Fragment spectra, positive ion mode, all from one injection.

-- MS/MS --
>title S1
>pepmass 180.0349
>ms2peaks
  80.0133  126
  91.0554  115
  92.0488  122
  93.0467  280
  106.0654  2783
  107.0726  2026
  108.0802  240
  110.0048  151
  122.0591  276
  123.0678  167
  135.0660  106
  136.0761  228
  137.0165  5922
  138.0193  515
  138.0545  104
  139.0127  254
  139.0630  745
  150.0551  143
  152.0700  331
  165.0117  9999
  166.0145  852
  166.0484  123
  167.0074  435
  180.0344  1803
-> By mass alone: 106.0654 C7H8N+. tR 3.6 min.

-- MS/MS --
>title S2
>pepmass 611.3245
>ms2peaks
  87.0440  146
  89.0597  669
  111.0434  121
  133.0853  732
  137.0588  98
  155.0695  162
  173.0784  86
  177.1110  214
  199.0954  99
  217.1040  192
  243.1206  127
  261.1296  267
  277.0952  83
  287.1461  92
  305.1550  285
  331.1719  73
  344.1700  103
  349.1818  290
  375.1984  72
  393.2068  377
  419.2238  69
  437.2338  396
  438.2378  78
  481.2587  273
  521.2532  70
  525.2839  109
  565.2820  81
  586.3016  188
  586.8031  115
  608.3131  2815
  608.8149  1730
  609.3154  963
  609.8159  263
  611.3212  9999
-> By mass alone: 89.0597 C4H9O2+, 87.0440 C4H7O2+. tR 4.3 min.

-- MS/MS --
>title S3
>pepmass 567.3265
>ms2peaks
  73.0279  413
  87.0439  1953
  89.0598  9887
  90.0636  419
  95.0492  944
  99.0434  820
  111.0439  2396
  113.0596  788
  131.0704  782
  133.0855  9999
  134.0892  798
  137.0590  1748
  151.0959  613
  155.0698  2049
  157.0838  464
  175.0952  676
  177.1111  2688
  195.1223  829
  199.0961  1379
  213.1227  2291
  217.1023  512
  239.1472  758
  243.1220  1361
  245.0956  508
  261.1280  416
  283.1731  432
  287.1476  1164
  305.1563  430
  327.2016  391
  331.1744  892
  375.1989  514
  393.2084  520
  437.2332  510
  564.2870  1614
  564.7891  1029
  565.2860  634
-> By mass alone: 89.0598 C4H9O2+, 87.0439 C4H7O2+. tR 4.3 min.

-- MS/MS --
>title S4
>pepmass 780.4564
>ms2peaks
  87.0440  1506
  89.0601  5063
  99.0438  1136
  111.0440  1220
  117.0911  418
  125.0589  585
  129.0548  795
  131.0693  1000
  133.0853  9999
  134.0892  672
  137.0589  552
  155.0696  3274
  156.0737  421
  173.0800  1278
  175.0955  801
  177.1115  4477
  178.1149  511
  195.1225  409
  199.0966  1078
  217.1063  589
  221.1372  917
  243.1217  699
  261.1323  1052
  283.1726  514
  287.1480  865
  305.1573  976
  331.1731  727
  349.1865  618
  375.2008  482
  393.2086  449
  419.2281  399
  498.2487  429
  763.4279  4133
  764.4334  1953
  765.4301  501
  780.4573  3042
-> Losses from the precursor: NH3 to 763.4279. By mass alone: 89.0601 C4H9O2+, 87.0440 C4H7O2+. tR 4.1 min.

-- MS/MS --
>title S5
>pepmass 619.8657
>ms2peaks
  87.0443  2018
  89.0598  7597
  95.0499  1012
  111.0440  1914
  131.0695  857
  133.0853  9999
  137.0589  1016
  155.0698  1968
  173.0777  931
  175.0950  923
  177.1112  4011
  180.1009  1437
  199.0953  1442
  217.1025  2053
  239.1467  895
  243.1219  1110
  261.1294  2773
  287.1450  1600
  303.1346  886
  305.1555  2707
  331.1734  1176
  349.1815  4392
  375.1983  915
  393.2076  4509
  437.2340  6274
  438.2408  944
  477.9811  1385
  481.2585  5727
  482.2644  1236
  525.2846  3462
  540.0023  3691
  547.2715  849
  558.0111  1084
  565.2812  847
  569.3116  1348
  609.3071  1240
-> By mass alone: 95.0499 C6H7O+, 89.0598 C4H9O2+, 87.0443 C4H7O2+. tR 4.4 min.

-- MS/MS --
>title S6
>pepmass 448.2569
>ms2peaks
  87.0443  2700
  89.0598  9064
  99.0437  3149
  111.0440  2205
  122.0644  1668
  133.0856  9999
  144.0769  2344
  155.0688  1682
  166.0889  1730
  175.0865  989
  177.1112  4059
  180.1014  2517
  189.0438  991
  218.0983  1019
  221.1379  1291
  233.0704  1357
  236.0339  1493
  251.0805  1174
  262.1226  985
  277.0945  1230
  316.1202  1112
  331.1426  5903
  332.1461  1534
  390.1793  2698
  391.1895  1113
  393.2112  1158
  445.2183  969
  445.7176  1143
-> By mass alone: 89.0598 C4H9O2+, 87.0443 C4H7O2+. tR 4.3 min.

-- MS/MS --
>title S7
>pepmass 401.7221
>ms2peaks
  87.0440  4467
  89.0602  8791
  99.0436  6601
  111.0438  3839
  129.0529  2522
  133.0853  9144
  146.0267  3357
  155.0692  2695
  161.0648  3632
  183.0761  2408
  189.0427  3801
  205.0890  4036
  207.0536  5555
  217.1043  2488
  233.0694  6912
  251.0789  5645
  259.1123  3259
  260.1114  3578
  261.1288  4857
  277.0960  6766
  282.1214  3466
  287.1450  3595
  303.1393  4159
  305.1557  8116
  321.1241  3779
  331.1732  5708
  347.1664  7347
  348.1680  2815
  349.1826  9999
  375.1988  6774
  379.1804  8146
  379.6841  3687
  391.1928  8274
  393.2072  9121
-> By mass alone: 89.0602 C4H9O2+, 87.0440 C4H7O2+. tR 4.1 min.

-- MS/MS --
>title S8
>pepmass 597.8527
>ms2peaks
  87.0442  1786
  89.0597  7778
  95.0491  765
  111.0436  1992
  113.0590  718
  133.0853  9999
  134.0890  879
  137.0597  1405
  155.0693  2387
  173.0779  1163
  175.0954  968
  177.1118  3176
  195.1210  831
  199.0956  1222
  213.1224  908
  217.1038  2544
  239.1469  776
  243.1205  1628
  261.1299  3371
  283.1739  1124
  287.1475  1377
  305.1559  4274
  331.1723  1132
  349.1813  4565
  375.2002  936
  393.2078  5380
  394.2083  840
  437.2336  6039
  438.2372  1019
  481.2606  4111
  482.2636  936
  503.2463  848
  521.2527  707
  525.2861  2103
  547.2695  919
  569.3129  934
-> By mass alone: 89.0597 C4H9O2+, 87.0442 C4H7O2+. tR 4.3 min.

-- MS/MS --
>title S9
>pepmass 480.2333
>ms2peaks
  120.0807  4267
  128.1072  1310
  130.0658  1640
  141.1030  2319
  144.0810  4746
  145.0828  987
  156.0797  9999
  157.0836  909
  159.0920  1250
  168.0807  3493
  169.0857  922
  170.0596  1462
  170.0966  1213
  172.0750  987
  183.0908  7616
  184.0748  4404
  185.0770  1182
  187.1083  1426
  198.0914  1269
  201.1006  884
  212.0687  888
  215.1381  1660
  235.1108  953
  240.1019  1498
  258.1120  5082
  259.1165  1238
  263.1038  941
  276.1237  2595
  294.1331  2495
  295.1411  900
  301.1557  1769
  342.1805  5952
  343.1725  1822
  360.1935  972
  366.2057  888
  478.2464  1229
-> By mass alone: 170.0966 C12H12N+, 144.0810 C10H10N+, 141.1030 C7H13N2O+, 130.0658 C9H8N+, 120.0807 C8H10N+. tR 3.7 min.

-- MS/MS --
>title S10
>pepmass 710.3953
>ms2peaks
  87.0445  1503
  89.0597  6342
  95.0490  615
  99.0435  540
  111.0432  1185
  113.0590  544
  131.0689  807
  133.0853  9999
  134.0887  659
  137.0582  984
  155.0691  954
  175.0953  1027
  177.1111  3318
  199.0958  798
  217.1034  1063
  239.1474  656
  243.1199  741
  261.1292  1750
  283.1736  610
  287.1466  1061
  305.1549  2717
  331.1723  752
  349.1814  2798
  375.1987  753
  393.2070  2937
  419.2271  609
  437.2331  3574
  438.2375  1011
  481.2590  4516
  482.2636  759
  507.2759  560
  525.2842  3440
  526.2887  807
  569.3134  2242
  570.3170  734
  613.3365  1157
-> By mass alone: 89.0597 C4H9O2+, 87.0445 C4H7O2+. tR 4.5 min.

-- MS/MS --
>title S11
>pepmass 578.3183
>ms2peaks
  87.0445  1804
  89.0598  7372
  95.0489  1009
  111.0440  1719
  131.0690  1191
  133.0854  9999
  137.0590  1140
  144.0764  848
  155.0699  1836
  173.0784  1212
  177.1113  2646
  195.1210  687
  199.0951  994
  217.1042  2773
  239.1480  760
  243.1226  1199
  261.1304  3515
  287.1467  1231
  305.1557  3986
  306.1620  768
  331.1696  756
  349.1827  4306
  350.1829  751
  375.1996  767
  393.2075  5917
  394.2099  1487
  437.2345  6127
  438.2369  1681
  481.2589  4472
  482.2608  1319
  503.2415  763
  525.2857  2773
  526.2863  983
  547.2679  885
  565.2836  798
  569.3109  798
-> By mass alone: 89.0598 C4H9O2+, 87.0445 C4H7O2+. tR 4.3 min.

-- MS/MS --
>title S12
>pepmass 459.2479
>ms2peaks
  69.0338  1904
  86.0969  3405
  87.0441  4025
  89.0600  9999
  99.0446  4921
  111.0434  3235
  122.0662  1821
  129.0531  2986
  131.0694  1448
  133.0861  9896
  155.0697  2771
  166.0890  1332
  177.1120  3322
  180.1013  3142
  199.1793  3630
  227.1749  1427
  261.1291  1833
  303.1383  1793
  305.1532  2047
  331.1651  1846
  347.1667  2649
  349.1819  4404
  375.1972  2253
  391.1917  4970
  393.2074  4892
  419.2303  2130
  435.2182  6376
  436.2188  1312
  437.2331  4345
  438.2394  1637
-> By mass alone: 89.0600 C4H9O2+, 87.0441 C4H7O2+, 86.0969 C5H12N+. tR 4.3 min.

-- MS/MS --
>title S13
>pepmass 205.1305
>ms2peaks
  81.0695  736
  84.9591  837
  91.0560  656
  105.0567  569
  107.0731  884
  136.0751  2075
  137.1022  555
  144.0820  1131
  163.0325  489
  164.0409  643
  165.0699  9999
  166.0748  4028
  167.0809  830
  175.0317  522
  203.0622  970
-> Ion formula probably C10H18N2NaO+. This ion alone may not settle the call. Some main peaks are unassigned, so the spectrum may be mixed. tR 4.1 min.

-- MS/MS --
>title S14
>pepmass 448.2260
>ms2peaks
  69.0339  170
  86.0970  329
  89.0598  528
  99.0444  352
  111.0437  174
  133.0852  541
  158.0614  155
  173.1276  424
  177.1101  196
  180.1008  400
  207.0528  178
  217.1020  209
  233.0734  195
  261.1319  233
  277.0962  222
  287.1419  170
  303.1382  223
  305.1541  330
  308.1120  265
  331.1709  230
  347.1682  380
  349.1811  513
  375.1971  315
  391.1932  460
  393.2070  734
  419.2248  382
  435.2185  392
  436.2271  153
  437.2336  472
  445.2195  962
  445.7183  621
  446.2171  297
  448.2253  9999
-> By mass alone: 89.0598 C4H9O2+, 86.0970 C5H12N+. tR 4.2 min.

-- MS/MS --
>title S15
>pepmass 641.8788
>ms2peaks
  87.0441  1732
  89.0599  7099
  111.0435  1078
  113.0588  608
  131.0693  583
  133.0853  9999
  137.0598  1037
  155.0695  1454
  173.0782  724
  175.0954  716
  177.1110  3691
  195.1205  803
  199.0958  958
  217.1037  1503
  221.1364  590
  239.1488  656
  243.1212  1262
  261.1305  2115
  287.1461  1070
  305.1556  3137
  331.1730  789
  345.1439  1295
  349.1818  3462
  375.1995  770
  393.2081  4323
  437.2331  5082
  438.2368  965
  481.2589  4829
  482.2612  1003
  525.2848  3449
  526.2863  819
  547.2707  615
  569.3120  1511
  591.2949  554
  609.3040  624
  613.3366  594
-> By mass alone: 89.0599 C4H9O2+, 87.0441 C4H7O2+. tR 4.4 min.

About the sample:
Species: Homo sapiens
Instrument: maXis
Preparation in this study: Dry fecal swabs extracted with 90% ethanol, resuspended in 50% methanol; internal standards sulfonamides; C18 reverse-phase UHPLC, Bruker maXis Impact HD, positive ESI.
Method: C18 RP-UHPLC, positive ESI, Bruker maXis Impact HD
Material: feces (swab extract)
Extract: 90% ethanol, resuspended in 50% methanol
Data set: feeding study
